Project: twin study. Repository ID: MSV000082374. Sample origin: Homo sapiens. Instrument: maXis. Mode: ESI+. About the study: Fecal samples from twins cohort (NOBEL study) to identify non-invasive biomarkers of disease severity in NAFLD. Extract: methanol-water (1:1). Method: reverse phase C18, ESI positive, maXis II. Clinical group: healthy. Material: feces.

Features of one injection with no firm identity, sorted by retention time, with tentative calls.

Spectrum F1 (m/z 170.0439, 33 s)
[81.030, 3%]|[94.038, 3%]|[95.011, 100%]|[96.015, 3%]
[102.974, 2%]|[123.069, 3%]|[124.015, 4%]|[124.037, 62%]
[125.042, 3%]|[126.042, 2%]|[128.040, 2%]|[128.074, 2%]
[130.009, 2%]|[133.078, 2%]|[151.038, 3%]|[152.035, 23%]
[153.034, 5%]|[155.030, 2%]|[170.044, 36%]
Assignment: Best ion formula, uncertain: C7H8NO4+. This spectrum alone may not be enough to confirm it.

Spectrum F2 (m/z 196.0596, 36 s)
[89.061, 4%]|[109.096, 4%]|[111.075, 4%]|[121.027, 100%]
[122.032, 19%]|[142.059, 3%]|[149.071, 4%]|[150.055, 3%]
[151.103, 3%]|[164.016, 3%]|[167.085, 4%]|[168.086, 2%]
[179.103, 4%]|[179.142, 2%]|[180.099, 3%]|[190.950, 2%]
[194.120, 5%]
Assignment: Ion formula C9H10NO4+; adduct and structure open. A better scan would help confirm this.
Peak formulas, by exact mass: 121.027 C7H5O2+

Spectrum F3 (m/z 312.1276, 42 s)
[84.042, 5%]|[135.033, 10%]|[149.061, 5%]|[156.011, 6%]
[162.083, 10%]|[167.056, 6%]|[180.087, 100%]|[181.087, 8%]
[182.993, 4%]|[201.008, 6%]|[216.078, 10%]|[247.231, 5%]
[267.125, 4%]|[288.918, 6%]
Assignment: Tentatively N2,N2-Dimethylguanosine, CN(C)c1nc2c(ncn2C2OC(CO)C(O)C2O)c(=O)[nH]1 or a related isomer (C12H17N5O5, [M+H]+). A better scan would help confirm this.
Candidates for C12H17N5O5 [M+H]+, with the chance of each: 48% N2,N2-Dimethylguanosine, CN(C)c1nc2c(ncn2C2OC(CO)C(O)C2O)c(=O)[nH]1; 52% other
Peak formulas, by exact mass: 167.056 C6H7N4O2+; 180.087 C7H10N5O+

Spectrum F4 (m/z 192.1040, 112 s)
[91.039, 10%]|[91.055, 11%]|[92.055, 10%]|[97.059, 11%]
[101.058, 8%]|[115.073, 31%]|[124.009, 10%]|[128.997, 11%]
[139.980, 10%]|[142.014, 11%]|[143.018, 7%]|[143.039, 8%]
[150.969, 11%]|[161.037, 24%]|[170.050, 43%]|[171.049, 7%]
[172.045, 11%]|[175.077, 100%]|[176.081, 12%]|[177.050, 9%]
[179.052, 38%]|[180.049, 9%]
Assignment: Best ion formula, uncertain: C8H18NO2S+. This spectrum alone may not be enough to confirm it. Some main peaks are unassigned, so the spectrum may be mixed.

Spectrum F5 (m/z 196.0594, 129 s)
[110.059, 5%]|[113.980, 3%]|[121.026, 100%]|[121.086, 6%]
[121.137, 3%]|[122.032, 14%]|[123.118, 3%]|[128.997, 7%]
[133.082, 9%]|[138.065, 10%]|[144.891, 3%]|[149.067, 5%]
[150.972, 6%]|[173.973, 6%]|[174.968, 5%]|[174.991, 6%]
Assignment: Mass differences fit C2H5NO2 to 121.026. Fragments with one fitting formula: 138.065 C6H8N3O+, 121.086 C5H13O3+.

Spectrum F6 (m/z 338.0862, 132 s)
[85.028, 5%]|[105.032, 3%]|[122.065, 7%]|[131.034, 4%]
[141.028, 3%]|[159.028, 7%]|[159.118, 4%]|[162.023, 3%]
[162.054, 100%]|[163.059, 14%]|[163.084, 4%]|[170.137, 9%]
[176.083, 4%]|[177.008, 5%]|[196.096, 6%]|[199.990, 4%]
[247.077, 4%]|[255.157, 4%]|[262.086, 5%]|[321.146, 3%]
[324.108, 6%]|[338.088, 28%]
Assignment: Best ion formula, uncertain: C15H16NO8+. A better scan would help confirm this.
Peak formulas, by exact mass: 85.028 C4H5O2+; 159.028 C6H7O5+; 162.054 C9H8NO2+; 338.088 C15H16NO8+ (precursor)

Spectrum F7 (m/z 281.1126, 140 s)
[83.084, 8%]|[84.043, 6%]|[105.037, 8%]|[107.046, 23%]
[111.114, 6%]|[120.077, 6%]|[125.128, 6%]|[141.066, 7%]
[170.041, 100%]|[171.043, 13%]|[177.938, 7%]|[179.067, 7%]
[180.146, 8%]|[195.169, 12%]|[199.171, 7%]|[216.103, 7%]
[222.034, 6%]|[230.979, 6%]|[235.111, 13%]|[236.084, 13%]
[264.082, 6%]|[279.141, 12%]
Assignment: Fragments with one fitting formula: 84.043 C4H6NO+, 83.084 C6H11+.

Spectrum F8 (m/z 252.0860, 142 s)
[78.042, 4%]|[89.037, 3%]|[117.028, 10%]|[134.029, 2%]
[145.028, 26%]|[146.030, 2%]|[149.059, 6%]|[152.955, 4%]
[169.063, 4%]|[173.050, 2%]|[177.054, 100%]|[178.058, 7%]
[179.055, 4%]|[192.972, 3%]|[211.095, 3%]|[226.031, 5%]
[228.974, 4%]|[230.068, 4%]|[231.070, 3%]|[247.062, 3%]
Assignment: Best ion formula, uncertain: C12H14NO5+. A better scan would help confirm this.
Peak formulas, by exact mass: 145.028 C9H5O2+; 149.059 C9H9O2+; 177.054 C10H9O3+

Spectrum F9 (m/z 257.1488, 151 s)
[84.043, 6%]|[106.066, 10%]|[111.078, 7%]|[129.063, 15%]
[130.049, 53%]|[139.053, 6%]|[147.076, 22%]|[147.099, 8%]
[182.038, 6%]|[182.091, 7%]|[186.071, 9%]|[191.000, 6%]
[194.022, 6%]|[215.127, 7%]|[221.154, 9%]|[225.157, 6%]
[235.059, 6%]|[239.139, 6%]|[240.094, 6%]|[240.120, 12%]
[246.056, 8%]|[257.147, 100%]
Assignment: C12H21N2O4+; most likely C12H20N2O4 as [M+H]+. No structure assigned.

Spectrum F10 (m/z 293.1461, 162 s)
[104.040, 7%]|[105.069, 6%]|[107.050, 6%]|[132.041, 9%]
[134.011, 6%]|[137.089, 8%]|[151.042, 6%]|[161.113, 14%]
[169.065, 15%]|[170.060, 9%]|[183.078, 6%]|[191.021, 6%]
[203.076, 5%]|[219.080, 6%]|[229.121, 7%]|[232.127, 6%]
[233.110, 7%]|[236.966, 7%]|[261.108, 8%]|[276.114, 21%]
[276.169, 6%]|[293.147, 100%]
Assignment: Ion formula C13H22N2NaO4+; adduct and structure open. Another ion of the same compound would help confirm this.

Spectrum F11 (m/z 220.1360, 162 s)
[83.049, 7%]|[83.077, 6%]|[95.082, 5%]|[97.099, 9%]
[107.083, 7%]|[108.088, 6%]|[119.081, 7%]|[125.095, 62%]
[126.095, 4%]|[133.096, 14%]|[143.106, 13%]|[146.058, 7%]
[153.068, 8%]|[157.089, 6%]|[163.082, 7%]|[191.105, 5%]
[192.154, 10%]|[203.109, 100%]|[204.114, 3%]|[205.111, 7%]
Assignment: Best ion formula, uncertain: C10H22NO2S+. This spectrum alone may not be enough to confirm it.
Peak formulas, by exact mass: 83.049 C5H7O+; 125.095 C8H13O+; 143.106 C8H15O2+; 203.109 C10H19O2S+

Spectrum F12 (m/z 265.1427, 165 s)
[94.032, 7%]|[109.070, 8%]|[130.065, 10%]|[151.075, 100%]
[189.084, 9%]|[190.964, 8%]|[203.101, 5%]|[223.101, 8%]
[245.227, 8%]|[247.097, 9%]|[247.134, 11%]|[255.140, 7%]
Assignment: Tentatively Gamma-CEHC, Cc1c(O)cc2c(c1C)OC(C)(CCC(=O)O)CC2 (C15H20O4, [M+H]+).
Candidates for C15H20O4 [M+H]+, with the chance of each: 52% Gamma-CEHC, Cc1c(O)cc2c(c1C)OC(C)(CCC(=O)O)CC2; 24% Cc1cc(O)c(C)c2c1OC(C)(CCC(=O)O)CC2; 5% Cc1cc2c(c(C)c1O)CCC(C)(CCC(=O)O)O2; 19% other
Peak formulas, by exact mass: 151.075 C9H11O2+

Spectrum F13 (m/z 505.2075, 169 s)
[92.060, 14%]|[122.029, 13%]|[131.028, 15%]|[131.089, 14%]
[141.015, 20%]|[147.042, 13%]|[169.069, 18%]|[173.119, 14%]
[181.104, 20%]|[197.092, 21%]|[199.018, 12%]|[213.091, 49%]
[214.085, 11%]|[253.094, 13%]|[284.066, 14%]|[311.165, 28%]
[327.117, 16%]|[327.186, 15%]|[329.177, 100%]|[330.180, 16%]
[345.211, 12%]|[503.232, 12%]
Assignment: Mass differences fit C6H8O6 to 329.177, C12H20O10 to 181.104.

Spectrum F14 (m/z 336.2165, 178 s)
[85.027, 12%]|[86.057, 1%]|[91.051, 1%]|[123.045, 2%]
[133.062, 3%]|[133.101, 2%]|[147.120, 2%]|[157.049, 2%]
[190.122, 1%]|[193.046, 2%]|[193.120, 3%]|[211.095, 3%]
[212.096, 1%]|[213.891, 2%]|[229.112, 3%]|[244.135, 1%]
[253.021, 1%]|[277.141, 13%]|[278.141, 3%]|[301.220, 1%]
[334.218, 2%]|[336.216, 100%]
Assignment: C19H30NO4+; most likely C19H29NO4 as [M+H]+. No structure assigned.

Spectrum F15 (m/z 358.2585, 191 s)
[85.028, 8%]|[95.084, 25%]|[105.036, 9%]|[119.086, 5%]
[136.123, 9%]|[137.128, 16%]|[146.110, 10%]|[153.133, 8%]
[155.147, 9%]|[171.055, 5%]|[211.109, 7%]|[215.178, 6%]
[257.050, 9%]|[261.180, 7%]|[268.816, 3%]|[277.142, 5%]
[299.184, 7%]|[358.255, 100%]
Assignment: Mass differences fit C3H9N to 299.184. Fragments with one fitting formula: 119.086 C9H11+, 85.028 C4H5O2+.

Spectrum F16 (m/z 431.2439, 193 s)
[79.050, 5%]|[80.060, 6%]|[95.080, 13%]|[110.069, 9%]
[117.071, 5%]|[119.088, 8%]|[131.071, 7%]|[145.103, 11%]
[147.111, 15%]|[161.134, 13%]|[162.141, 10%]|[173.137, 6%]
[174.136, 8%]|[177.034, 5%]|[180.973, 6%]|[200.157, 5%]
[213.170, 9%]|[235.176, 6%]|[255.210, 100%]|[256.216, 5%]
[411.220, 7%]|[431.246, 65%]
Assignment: Mass differences fit C6H8O6 to 255.210. Fragments with one fitting formula: 147.111 C6H15N2O2+.

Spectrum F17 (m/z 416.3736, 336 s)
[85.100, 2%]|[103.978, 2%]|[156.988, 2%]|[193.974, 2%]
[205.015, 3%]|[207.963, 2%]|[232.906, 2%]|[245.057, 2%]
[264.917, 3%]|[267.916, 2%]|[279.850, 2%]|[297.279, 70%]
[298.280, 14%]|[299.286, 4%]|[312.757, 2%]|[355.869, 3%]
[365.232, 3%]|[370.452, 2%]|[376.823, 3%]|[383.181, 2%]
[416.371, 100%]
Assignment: Ranked ion formulas (unconfirmed): C24H50NO4+ (26% of fragment height).

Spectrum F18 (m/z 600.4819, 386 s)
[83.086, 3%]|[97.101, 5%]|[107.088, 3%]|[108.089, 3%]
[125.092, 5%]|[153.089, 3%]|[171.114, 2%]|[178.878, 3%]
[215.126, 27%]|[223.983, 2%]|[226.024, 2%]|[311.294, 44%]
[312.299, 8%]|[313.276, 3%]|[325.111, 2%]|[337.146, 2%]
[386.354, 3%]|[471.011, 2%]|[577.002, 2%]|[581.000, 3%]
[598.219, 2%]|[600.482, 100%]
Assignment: Fragments with one fitting formula: 97.101 C7H13+, 83.086 C6H11+.
